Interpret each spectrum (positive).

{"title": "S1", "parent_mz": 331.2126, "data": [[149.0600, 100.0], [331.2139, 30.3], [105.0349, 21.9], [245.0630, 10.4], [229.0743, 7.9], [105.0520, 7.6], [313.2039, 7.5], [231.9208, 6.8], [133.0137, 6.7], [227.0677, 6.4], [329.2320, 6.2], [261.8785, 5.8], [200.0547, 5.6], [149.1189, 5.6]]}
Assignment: Ranked ion formulas (unconfirmed): C17H31O6+ 0.15. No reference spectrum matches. It comes off at 3.7 min.

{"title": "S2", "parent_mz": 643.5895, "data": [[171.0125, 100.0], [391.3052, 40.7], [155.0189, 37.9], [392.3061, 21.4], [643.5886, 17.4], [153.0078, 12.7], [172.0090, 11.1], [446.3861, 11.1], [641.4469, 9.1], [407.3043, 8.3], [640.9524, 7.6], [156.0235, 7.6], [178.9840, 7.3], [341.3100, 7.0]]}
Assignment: Formula: undetermined. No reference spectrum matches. It comes off at 8.8 min.

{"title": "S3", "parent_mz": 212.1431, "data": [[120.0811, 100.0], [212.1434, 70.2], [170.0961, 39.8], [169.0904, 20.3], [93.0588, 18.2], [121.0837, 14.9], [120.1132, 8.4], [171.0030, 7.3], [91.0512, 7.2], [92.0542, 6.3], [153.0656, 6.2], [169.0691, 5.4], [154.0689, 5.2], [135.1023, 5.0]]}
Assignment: C15H18N+; most likely C15H17N as [M+H]+. No structure assigned. This scan alone may not settle the call. It comes off at 7.0 min.
Peak assignments: m/z 212.1434 precursor; m/z 170.0961 C12H12N+ loss of C3H6; m/z 120.0811 C8H10N+ loss of C7H8

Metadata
MS platform: maXis
Run details: method: positive ESI, C18 RP-UPLC, maXis Impact, methanol blank; run type: blank
